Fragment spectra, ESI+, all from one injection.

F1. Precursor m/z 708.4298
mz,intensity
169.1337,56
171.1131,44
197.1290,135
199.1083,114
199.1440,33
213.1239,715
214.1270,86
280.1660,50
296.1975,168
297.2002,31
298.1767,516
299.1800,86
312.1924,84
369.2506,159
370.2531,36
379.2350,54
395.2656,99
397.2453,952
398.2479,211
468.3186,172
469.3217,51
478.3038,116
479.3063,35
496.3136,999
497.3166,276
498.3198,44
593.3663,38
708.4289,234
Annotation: [M+H]+ of C34H57N7O9; probably CC(C)C(NC(=O)C(NC(=O)C1CCCN1C(=O)C(N)C(C)O)C(C)C)C(=O)NC(C(=O)N1CCCC1C(=O)N1CCCC1C(=O)O)C(C)C or a near isomer. Eluted at 3.7 min.
Possible structures for C34H57N7O9 [M+H]+ (probability): CC(C)C(NC(=O)C(NC(=O)C1CCCN1C(=O)C(N)C(C)O)C(C)C)C(=O)NC(C(=O)N1CCCC1C(=O)N1CCCC1C(=O)O)C(C)C: 79%; not listed: 21%
Peak formulas, by exact mass: 708.4289 C34H58N7O9+ (precursor); 496.3136 C24H42N5O6+; 468.3186 C23H42N5O5+; 397.2453 C19H33N4O5+; 395.2656 C20H35N4O4+; 296.1975 C15H26N3O3+; 280.1660 C14H22N3O3+; 213.1239 C10H17N2O3+; 199.1083 C9H15N2O3+; 197.1290 C10H17N2O2+; 171.1131 C8H15N2O2+; 169.1337 C9H17N2O+

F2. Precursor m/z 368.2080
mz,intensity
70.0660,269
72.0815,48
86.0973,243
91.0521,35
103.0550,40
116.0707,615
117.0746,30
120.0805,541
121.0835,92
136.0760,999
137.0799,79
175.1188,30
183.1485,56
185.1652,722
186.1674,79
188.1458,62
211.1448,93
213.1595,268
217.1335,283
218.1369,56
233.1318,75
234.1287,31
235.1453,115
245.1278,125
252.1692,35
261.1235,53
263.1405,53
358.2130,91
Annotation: Fragments with one fitting formula: 136.0760 C8H10NO+, 120.0805 C8H10N+, 116.0707 C5H10NO2+. Often a marker: 136.0760 (tyrosine immonium), 120.0805 (phenylalanine immonium); isomers are possible. Eluted at 4.5 min.

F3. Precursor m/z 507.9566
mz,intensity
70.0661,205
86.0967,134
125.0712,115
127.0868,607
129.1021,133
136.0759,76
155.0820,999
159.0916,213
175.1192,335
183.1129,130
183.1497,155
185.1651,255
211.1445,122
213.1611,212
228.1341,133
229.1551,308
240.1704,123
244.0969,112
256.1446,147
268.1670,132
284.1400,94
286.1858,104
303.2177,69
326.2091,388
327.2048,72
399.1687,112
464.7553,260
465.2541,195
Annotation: Fragments with one fitting formula: 159.0916 C10H11N2+, 155.0820 C7H11N2O2+, 136.0759 C8H10NO+, 129.1021 C6H13N2O+, 127.0868 C6H11N2O+, 125.0712 C6H9N2O+, 86.0967 C5H12N+. Often a marker: 159.0916 (tryptophan immonium); isomers are possible. Eluted at 4.0 min.

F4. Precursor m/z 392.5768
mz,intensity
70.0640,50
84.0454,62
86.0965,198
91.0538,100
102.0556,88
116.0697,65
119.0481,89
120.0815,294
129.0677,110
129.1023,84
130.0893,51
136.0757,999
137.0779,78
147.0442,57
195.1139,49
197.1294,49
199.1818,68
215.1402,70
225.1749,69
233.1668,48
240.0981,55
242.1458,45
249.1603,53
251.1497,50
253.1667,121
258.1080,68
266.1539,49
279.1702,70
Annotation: Fragments with one fitting formula: 136.0757 C8H10NO+, 129.1023 C6H13N2O+, 91.0538 C7H7+, 86.0965 C5H12N+. Often a marker: 136.0757 (tyrosine immonium), 86.0965 (leucine or isoleucine immonium); isomers are possible. Eluted at 4.1 min.

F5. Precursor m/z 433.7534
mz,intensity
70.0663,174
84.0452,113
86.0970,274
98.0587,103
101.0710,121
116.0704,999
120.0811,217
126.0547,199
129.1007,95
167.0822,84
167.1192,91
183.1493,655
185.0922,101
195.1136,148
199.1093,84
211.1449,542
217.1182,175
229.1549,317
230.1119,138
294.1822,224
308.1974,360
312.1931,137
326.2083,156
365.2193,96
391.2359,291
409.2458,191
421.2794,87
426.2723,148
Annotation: Fragments with one fitting formula: 126.0547 C6H8NO2+, 120.0811 C8H10N+, 116.0704 C5H10NO2+, 101.0710 C4H9N2O+. Often a marker: 120.0811 (phenylalanine immonium); isomers are possible. Eluted at 3.8 min.

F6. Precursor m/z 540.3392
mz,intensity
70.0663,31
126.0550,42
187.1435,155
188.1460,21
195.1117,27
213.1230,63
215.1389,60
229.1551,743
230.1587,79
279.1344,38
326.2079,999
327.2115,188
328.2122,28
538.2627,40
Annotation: Likely formula C26H45N5O7 ([M+H]+, ion C26H46N5O7+). Eluted at 3.9 min.
Peak formulas, by exact mass: 326.2079 C16H28N3O4+; 229.1551 C11H21N2O3+; 215.1389 C10H19N2O3+; 213.1230 C10H17N2O3+; 187.1435 C9H19N2O2+; 126.0550 C6H8NO2+

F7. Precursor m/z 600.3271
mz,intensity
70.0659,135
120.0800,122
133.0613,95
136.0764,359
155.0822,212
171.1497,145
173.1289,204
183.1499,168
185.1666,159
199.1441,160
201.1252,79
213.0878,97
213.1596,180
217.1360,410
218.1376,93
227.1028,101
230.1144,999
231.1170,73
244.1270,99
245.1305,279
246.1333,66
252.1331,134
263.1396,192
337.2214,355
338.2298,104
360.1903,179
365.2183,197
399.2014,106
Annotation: Fragments with one fitting formula: 173.1289 C8H17N2O2+, 171.1497 C9H19N2O+. Eluted at 4.4 min.

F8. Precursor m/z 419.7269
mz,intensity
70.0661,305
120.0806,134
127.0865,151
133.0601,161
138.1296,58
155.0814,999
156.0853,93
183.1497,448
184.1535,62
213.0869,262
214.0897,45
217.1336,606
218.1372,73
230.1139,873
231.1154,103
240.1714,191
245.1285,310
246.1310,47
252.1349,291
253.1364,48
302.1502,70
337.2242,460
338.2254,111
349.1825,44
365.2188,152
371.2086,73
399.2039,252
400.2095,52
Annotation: Fragments with one fitting formula: 155.0814 C7H11N2O2+, 127.0865 C6H11N2O+, 120.0806 C8H10N+. Eluted at 3.9 min.

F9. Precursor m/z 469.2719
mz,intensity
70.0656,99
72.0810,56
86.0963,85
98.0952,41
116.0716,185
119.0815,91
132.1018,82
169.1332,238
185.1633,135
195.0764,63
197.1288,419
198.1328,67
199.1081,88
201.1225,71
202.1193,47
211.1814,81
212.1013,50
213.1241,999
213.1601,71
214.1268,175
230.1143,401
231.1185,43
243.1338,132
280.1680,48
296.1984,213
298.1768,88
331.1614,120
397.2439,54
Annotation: Fragments with one fitting formula: 169.1332 C9H17N2O+, 132.1018 C6H14NO2+, 119.0815 C4H11N2O2+, 86.0963 C5H12N+, 72.0810 C4H10N+, 70.0656 C4H8N+. Eluted at 3.8 min.

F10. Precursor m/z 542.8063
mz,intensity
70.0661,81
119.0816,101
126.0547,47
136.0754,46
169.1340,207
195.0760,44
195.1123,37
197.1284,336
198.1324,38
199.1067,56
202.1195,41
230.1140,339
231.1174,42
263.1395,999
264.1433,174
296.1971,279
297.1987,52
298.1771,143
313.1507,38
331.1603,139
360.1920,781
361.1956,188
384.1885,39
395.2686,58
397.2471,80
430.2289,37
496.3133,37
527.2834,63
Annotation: Fragments with one fitting formula: 169.1340 C9H17N2O+, 119.0816 C4H11N2O2+. Eluted at 4.4 min.

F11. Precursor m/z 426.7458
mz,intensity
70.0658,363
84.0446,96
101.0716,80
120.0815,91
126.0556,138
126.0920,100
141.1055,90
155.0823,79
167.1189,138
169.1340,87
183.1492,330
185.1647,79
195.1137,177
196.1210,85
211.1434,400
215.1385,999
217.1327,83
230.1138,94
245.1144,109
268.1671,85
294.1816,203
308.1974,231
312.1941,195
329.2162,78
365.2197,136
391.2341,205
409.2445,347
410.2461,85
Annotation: Fragments with one fitting formula: 169.1340 C9H17N2O+, 84.0446 C4H6NO+. Eluted at 3.6 min.

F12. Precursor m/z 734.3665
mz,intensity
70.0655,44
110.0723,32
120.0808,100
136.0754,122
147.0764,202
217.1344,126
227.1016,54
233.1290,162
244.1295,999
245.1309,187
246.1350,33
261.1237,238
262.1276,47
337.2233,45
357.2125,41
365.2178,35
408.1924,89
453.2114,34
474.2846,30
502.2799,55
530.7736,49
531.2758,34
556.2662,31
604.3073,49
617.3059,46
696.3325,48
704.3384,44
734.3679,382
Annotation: Fragments with one fitting formula: 147.0764 C5H11N2O3+, 136.0754 C8H10NO+, 120.0808 C8H10N+. Eluted at 4.1 min.

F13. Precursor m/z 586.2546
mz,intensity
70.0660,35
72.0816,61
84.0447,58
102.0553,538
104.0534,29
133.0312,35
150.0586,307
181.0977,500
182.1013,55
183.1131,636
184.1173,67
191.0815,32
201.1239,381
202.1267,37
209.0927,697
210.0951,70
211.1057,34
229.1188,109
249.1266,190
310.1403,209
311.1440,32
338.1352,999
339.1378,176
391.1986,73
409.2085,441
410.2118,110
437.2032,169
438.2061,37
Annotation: Ion formula probably C25H40N5O9S+. Eluted at 3.7 min.
Possible structures for C25H39N5O9S [M+H]+ (probability): CSCCC(NC(=O)C(NC(=O)C(CCC(=O)O)NC(=O)C1CCCN1C(=O)C1CCC(=O)N1)C(C)C)C(=O)O (in silico): 10%; not listed: 90%
Peak formulas, by exact mass: 437.2032 C20H29N4O7+ (loss of C5H11NO2S); 409.2085 C19H29N4O6+ (loss of C6H11NO3S); 338.1352 C15H20N3O6+; 310.1403 C14H20N3O5+; 229.1188 C10H17N2O4+; 209.0927 C10H13N2O3+; 201.1239 C9H17N2O3+; 183.1131 C9H15N2O2+; 181.0977 C9H13N2O2+; 150.0586 C5H12NO2S+; 102.0553 C4H8NO2+; 84.0447 C4H6NO+; 72.0816 C4H10N+

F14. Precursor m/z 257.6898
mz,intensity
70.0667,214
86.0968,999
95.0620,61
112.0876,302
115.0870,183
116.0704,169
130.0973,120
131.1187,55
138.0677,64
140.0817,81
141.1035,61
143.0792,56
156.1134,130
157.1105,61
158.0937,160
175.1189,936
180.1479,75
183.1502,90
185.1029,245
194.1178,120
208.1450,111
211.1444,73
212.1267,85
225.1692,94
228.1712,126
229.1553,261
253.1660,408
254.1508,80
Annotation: No confident match or formula. Eluted at 3.7 min.

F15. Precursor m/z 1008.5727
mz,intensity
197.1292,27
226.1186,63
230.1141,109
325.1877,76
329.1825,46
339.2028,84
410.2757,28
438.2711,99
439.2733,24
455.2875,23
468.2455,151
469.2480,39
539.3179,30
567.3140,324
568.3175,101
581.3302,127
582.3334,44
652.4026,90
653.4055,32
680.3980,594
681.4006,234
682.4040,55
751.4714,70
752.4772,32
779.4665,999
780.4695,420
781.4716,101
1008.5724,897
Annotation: Tentatively CCC(C)C(NC(=O)C(CCC(=O)O)NC(=O)C(CC(C)C)NC(=O)C(CCC(N)=O)NC(=O)C1CCCN1C(=O)C(N)C(C)C)C(=O)NC(C(=O)N1CCCC1C(=O)NC(CC(N)=O)C(=O)O)C(C)C or a related isomer (C46H77N11O14, [M+H]+). Eluted at 4.1 min.
Possible structures for C46H77N11O14 [M+H]+ (probability): CCC(C)C(NC(=O)C(CCC(=O)O)NC(=O)C(CC(C)C)NC(=O)C(CCC(N)=O)NC(=O)C1CCCN1C(=O)C(N)C(C)C)C(=O)NC(C(=O)N1CCCC1C(=O)NC(CC(N)=O)C(=O)O)C(C)C: 64%; not listed: 36%
Peak formulas, by exact mass: 1008.5724 C46H78N11O14+ (precursor); 339.2028 C16H27N4O4+; 226.1186 C10H16N3O3+

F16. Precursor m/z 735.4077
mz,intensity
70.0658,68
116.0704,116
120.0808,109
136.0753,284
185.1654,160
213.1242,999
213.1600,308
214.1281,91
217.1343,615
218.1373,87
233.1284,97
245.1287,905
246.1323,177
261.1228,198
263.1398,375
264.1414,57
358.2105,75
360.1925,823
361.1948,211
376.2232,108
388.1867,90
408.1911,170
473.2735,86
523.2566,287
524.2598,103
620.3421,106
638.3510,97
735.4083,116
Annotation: Tentatively CC(C)CC(N)C(=O)NC(C(=O)NC(Cc1ccc(O)cc1)C(=O)N1CCCC1C(=O)NC(Cc1ccccc1)C(=O)N1CCCC1C(=O)O)C(C)C or a related isomer (C39H54N6O8, [M+H]+). Eluted at 4.5 min.
Possible structures for C39H54N6O8 [M+H]+ (probability): CC(C)CC(N)C(=O)NC(C(=O)NC(Cc1ccc(O)cc1)C(=O)N1CCCC1C(=O)NC(Cc1ccccc1)C(=O)N1CCCC1C(=O)O)C(C)C: 38%; CCC(C)C(NC(=O)C(N)C(C)C)C(=O)NC(Cc1ccc(O)cc1)C(=O)N1CCCC1C(=O)NC(Cc1ccccc1)C(=O)N1CCCC1C(=O)O (in silico): 3%; not listed: 59%
Peak formulas, by exact mass: 735.4083 C39H55N6O8+ (precursor); 408.1911 C23H26N3O4+; 388.1867 C20H26N3O5+; 376.2232 C20H30N3O4+; 360.1925 C19H26N3O4+; 263.1398 C14H19N2O3+; 261.1228 C14H17N2O3+; 245.1287 C14H17N2O2+; 233.1284 C13H17N2O2+; 217.1343 C13H17N2O+; 213.1600 C11H21N2O2+; 213.1242 C10H17N2O3+; 185.1654 C10H21N2O+; 136.0753 C8H10NO+; 120.0808 C8H10N+; 116.0704 C5H10NO2+; 70.0658 C4H8N+

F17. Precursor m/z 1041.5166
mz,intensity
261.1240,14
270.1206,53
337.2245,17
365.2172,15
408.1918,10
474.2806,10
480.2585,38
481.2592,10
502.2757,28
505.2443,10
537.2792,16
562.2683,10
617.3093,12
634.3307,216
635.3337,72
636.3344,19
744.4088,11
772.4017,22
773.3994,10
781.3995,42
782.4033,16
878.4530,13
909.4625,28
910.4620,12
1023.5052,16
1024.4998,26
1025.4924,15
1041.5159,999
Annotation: Ion formula probably C51H69N12O12+. Eluted at 3.8 min.
Possible structures for C51H68N12O12 [M+H]+ (probability): CCC(C)C(NC(=O)C1CCCN1C(=O)CNC(=O)C1CCCN1C(=O)C(Cc1ccccc1)NC(=O)C1CCCN1C(=O)C(N)Cc1ccc(O)cc1)C(=O)NC(Cc1cnc[nH]1)C(=O)NC(CC(N)=O)C(=O)O: 20%; not listed: 80%
Peak formulas, by exact mass: 1041.5159 C51H69N12O12+ (precursor); 1023.5052 C51H67N12O11+ (loss of H2O); 909.4625 C47H61N10O9+ (loss of C4H8N2O3); 480.2585 C25H38NO8+; 261.1240 C14H17N2O3+

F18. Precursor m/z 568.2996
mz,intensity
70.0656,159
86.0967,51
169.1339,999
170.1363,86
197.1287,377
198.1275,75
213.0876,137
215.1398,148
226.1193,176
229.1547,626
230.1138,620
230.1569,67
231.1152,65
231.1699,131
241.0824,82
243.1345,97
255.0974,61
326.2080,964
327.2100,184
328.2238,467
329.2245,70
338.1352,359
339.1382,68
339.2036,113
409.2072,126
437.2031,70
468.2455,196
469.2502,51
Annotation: Ranked ion formulas (unconfirmed): C29H43N3NaO7+ (score 0.14, explains 93%). Fragments with one fitting formula: 169.1339 C9H17N2O+, 86.0967 C5H12N+, 70.0656 C4H8N+. Often a marker: 70.0656 (proline immonium); isomers are possible. Eluted at 3.9 min.

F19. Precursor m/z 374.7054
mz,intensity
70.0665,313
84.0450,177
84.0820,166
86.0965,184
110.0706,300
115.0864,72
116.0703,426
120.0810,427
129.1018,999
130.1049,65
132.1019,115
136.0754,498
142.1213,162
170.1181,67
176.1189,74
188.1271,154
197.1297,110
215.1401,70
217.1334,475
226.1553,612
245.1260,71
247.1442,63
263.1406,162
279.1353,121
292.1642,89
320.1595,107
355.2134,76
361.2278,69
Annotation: Fragments with one fitting formula: 170.1181 C9H16NO2+, 136.0754 C8H10NO+, 132.1019 C6H14NO2+, 129.1018 C6H13N2O+, 120.0810 C8H10N+, 116.0703 C5H10NO2+, 115.0864 C5H11N2O+, 86.0965 C5H12N+. Often a marker: 136.0754 (tyrosine immonium), 120.0810 (phenylalanine immonium), 86.0965 (leucine or isoleucine immonium); isomers are possible. Eluted at 3.6 min.

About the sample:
Source given for the study: food metagenome
Instrument: maXis
Run details: extract: ethanol-water (19:1); setting: solid material, frozen; material: Cheese_cow_semi_hard_or_soft; method: C18 reverse phase UHPLC, ESI positive, Bruker maXis impact HD
Dataset: GFOP - Food - Beverage - Data set 1
Repository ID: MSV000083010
